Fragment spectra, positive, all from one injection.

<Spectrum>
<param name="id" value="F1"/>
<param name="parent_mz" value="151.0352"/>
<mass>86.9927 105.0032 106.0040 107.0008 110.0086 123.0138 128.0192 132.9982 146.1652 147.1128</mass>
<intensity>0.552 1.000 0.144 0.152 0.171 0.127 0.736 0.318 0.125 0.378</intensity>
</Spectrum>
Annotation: Formula: undetermined. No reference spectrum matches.

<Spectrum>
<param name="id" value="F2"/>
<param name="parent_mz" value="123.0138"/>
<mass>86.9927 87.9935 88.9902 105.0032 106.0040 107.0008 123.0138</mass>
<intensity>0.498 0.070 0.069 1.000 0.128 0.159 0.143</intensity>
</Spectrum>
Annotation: Neutral losses: H2O to 105.0032, 2 H2O to 86.9927. Formula: undetermined. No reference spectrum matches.

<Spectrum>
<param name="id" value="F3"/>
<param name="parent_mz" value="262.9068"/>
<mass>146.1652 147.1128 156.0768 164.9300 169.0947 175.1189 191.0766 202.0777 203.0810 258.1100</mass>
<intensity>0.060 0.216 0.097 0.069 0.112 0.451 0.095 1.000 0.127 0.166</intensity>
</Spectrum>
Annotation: Likely inorganic or metal-containing ion. This scan alone may not settle the call.

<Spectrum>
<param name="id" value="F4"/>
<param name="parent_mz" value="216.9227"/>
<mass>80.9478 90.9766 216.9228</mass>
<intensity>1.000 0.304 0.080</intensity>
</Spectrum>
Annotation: Probably not a sample metabolite as such: salt cluster ion, C2H2O4ClNa4+.

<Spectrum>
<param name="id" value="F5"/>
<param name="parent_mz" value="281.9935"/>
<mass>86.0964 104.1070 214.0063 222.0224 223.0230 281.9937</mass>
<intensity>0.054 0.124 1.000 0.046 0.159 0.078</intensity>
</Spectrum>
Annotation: Formula: undetermined. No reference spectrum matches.

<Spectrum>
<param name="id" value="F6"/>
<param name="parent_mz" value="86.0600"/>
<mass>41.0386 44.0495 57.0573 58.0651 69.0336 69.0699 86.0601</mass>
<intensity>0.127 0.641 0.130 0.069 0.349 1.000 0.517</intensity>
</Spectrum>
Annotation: Neutral losses: NH3 to 69.0336, C2H2O to 44.0495, CH3NO to 41.0386. Main product ions: 69.0336 C4H5O+, 44.0495 C2H6N+, 41.0386 C3H5+. Ion formula C4H8NO+; adduct and structure open. May be an in-source fragment.

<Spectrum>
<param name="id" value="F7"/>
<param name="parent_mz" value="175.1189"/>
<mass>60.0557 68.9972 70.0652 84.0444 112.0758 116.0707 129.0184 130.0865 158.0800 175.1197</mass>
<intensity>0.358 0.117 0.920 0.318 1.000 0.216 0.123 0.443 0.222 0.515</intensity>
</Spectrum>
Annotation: Peaks explained: 84.0444 C4H6NO+, 70.0652 C4H8N+. Ion formula C6H15N4O2+; adduct and structure open. Class: Carboxylic acids and derivatives.

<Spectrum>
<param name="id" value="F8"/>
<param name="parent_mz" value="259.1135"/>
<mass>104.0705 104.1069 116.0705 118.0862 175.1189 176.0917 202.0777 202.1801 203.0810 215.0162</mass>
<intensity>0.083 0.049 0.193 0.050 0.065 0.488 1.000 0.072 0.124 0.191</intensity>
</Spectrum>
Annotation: Ion formula C8H21NO6P+; adduct and structure open. What was isolated is the M+1 isotope of that ion.

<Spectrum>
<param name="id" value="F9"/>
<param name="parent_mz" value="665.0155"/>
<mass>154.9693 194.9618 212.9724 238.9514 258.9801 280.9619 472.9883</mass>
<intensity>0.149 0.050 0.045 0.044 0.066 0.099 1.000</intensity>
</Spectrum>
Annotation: Likely inorganic or metal-containing ion.

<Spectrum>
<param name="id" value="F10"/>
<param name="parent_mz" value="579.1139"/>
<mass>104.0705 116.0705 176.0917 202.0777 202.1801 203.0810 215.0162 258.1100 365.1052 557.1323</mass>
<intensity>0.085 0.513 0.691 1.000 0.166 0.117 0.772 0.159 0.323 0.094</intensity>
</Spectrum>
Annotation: Small ions: 116.0705 C5H10NO2+, 104.0705 C4H10NO2+. Formula: undetermined. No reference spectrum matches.

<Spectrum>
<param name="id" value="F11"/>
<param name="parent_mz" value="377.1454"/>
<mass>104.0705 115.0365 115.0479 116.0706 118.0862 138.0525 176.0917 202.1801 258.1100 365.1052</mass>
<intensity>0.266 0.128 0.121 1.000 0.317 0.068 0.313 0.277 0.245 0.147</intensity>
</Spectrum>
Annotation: Small ions: 118.0862 C5H12NO2+, 116.0706 C5H10NO2+, 104.0705 C4H10NO2+. Candidate ion formulas, none certain: C17H21N4O6+ (66% of fragment height). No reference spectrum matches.

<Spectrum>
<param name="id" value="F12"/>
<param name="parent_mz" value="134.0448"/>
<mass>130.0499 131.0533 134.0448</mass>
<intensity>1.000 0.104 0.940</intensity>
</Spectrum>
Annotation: Ion formula C4H8NO4+; adduct and structure open. This scan alone may not settle the call. Much of the strong signal is not assigned to this ion.

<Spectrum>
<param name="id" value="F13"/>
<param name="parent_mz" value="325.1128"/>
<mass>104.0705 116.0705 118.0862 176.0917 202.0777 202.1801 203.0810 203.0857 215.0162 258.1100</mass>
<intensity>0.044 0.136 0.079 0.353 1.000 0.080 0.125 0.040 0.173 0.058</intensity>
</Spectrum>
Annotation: Small ions: 118.0862 C5H12NO2+, 116.0705 C5H10NO2+. Formula: undetermined. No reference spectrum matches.

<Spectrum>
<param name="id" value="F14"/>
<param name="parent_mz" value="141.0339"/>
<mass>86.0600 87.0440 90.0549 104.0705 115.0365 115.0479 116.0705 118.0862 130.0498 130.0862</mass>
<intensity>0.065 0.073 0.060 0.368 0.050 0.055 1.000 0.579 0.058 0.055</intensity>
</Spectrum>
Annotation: Formula: undetermined. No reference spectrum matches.

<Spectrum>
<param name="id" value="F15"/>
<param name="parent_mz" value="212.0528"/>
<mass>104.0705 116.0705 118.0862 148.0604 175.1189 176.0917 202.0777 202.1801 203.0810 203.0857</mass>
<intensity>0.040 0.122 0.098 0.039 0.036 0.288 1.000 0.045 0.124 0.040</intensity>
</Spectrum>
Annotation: Small ions: 116.0705 C5H10NO2+. Formula: undetermined. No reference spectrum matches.

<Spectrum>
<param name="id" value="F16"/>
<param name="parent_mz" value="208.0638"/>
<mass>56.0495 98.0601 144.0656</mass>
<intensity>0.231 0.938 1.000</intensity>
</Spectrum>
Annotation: Fragments: 144.0656 C6H10NO3+, 98.0601 C5H8NO+. [M+H]+ of C7H13NO4S; best candidate, uncertain: N-Acetylmethionine sulfoxide, CC(=O)NC(CCS(C)=O)C(=O)O. Class: Carboxylic acids and derivatives.
Chance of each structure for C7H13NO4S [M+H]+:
N-Acetylmethionine sulfoxide, CC(=O)NC(CCS(C)=O)C(=O)O 0.56
not listed 0.44

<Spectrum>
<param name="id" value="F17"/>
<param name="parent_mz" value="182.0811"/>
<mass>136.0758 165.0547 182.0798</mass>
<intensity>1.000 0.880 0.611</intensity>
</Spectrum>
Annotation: Neutral losses: NH3 to 165.0547, CH2O2 to 136.0758. Main product ions: 165.0547 C9H9O3+, 136.0758 C8H10NO+. C9H12NO3+; most likely C9H11NO3 as [M+H]+. No structure assigned. Class: Carboxylic acids and derivatives.
Chance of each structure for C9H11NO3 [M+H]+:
Tyrosine, NC(Cc1ccc(O)cc1)C(=O)O 0.26
o-Tyrosine, NC(Cc1ccccc1O)C(=O)O 0.21
not listed 0.53

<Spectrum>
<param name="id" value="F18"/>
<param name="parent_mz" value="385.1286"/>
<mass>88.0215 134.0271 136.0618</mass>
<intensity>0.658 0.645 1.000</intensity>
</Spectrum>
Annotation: Main product ions: 136.0618 C5H6N5+, 88.0215 C3H6NS+. S-adenosylhomocysteine, Nc1ncnc2c1ncn2C1OC(CSCCC(N)C(=O)O)C(O)C1O; C14H20N6O5S, [M+H]+. No standard was run. Class: 5'-deoxyribonucleosides.
Chance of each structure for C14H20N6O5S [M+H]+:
S-adenosylhomocysteine, Nc1ncnc2c1ncn2C1OC(CSCCC(N)C(=O)O)C(O)C1O 0.91
not listed 0.09

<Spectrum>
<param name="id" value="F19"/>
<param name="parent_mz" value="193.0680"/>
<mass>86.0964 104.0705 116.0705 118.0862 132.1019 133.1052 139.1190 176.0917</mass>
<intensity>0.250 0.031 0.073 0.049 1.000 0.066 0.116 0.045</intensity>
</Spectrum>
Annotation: Small ions: 116.0705 C5H10NO2+. Formula: undetermined. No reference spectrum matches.

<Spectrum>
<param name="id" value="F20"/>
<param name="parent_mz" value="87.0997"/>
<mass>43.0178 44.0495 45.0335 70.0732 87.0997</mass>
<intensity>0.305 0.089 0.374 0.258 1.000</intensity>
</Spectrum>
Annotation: Neutral losses: NH3 to 70.0732. Ion formula C5H12N+; adduct and structure open. What was isolated is the M+1 isotope of that ion.

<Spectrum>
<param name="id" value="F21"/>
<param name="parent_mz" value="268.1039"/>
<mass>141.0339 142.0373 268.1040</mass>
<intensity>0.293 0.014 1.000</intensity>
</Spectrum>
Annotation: Best ion formula, uncertain: C10H14N5O4+.

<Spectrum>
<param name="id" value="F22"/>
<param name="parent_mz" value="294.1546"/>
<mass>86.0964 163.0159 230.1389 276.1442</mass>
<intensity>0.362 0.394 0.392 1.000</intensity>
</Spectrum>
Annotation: Neutral losses: H2O to 276.1442, CH2O2 + H2O to 230.1389. Peaks explained: 276.1442 C12H22NO6+, 230.1389 C11H20NO4+. C12H24NO7+; most likely C12H23NO7 as [M+H]+. No structure assigned.

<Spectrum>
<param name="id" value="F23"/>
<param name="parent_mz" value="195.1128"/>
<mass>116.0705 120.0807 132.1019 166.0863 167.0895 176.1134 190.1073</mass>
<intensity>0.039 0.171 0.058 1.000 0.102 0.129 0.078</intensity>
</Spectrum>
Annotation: Neutral losses: C2H5NO2 to 120.0807. Fragments: 166.0863 C9H12NO2+, 120.0807 C8H10N+. Best ion formula, uncertain: C10H15N2O2+.
Chance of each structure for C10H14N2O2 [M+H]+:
aminomethyl (2S)-2-amino-3-phenylpropanoate, NCOC(=O)C(N)Cc1ccccc1 0.10
not listed 0.90

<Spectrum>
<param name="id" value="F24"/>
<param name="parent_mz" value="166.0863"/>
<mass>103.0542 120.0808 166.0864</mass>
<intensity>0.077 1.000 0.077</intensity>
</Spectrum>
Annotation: Neutral losses: CH2O2 to 120.0808. Ion formula C9H12NO2+; adduct and structure open. This scan alone may not settle the call.
Chance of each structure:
Cinnamic acid, O=C(O)C=Cc1ccccc1 as [M+NH4]+ 0.30
Phenylalanine, NC(Cc1ccccc1)C(=O)O as [M+H]+ 0.12
not listed 0.58

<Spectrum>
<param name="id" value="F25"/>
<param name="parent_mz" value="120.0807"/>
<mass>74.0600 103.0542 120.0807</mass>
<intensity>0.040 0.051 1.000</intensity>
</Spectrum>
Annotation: Neutral losses: NH3 to 103.0542. Ion formula C8H10N+; adduct and structure open. This scan alone may not settle the call.

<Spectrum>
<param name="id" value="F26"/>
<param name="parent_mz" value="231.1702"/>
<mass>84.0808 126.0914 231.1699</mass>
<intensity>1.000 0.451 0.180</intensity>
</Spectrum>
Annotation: Assigned ions: 126.0914 C7H12NO+, 84.0808 C5H10N+. C11H23N2O3+; most likely C11H22N2O3 as [M+H]+. No structure assigned.

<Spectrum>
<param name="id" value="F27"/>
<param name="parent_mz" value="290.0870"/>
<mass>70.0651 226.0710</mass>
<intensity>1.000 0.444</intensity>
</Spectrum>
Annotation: Neutral losses: CH2O2 + H2O to 226.0710. C11H16NO8+; most likely C11H15NO8 as [M+H]+. No structure assigned. Class: Carboxylic acids and derivatives. This scan alone may not settle the call.
Chance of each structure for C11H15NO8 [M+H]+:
O=C(O)CC(O)(CC(=O)N1CCCC1C(=O)O)C(=O)O (in silico) 0.12
O=C(O)CC(O)(CC(=O)O)C(=O)N1CCCC1C(=O)O (in silico) 0.07
O=C(O)CC(CC(=O)O)(OC(=O)C1CCCN1)C(=O)O 0.04
O=C1OC(C(O)(CO)N2CCCC2C(=O)O)C(O)=C1O 0.03
not listed 0.74

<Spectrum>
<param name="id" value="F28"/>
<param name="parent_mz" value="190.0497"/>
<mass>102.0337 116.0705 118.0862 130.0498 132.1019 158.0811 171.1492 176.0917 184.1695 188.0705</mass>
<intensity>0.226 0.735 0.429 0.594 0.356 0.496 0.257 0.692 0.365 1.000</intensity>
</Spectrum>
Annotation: Small ions: 116.0705 C5H10NO2+, 102.0337 C7H4N+. Formula: undetermined. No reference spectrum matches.

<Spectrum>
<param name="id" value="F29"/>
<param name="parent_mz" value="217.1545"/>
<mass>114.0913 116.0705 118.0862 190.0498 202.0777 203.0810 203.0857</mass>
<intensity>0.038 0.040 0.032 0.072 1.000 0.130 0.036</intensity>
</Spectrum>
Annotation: Best ion formula, uncertain: C10H21N2O3+. This spectrum alone may not be enough to confirm it. Much of the strong signal is not assigned to this ion.

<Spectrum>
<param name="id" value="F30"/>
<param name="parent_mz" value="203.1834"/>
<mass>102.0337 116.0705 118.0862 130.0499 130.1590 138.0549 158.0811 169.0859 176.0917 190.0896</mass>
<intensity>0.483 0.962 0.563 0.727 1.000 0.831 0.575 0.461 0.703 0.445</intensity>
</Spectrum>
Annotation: Ion formula C11H24NO2+; adduct and structure open. What was isolated is the M+1 isotope of that ion.
